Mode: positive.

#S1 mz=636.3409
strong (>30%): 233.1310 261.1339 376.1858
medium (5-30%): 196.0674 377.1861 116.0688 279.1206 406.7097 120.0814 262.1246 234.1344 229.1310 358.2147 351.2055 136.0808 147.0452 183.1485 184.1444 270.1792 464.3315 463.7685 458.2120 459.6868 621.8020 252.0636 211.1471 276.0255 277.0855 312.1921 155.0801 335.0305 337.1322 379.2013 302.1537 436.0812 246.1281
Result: Ion C34H46N5O7+, likely [M+H]+ of C34H45N5O7; structure open. A better scan would help confirm this. Confidence 0.76. Elutes at 166 s.
Annotated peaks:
464.3315 = C29H42N3O2+ loss of C5H4N2O5
302.1537 = C21H20NO+
277.0855 = C18H13O3+
276.0255 = C11H6N3O6+
262.1246 = C18H16NO+
246.1281 = C18H16N+
211.1471 = C16H19+
184.1444 = C9H18N3O+
183.1485 = C10H19N2O+
147.0452 = C9H7O2+
120.0814 = C8H10N+

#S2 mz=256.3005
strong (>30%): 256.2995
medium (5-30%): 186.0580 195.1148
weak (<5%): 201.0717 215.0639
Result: Ion formula probably C17H38N+. Elutes at 274 s.

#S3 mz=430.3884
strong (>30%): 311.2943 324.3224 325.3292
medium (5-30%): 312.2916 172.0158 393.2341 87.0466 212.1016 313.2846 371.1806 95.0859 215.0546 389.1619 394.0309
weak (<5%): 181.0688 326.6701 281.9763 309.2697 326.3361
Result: Ion formula probably C25H52NO4+. Confidence 0.82. Elutes at 314 s.
Annotated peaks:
324.3224 = C21H42NO+ loss of C4H10O3
312.2916 = C19H38NO2+ loss of C6H14O2
311.2943 = C20H39O2+ loss of C5H13NO2
95.0859 = C7H11+
Candidates, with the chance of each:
2-[2-[2-(methylamino)ethoxy]ethoxy]ethyl octadecanoate, CCCCCCCCCCCCCCCCCC(=O)OCCOCCOCCNC as [M+H]+ (18%)
bis(2-hydroxyethyl)-methyl-(2-octadecanoyloxyethyl)azanium, CCCCCCCCCCCCCCCCCC(=O)OCC[N+](C)(CCO)CCO as [M]+ (4%)
CCCCCCCCCCCCCCCCCC(=O)OCCN(C)CCOCCO as [M+H]+ (in silico) (4%)
something else (74%)

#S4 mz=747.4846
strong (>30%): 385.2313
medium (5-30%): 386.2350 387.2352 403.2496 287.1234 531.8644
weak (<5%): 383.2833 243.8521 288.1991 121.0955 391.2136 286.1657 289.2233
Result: Ion formula probably C44H68NaO8+. A better scan would help confirm this. Confidence 0.82. Elutes at 401 s.
Annotated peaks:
385.2313 = C22H34NaO4+
287.1234 = C15H20NaO4+
Candidates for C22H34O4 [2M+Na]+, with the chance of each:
Diheptyl phthalate, CCCCCCCOC(=O)c1ccccc1C(=O)OCCCCCCC (30%)
Diisoheptyl phthalate, CC(C)CCCCOC(=O)c1ccccc1C(=O)OCCCCC(C)C (9%)
bis(2-ethylpentyl) benzene-1,2-dicarboxylate, CCCC(CC)COC(=O)c1ccccc1C(=O)OCC(CC)CCC (5%)
bis(4-methylhexyl) benzene-1,2-dicarboxylate, CCC(C)CCCOC(=O)c1ccccc1C(=O)OCCCC(C)CC (4%)
diheptan-3-yl benzene-1,2-dicarboxylate, CCCCC(CC)OC(=O)c1ccccc1C(=O)OC(CC)CCCC (3%)
something else (49%)

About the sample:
Species: Pseudomonas aeruginosa
Mass spectrometer: microTOF LC
Study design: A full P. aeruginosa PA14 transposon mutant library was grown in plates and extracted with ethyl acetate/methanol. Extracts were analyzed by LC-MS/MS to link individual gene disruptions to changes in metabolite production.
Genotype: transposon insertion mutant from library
Extract: ethyl acetate/methanol
Strain: PA14
Study: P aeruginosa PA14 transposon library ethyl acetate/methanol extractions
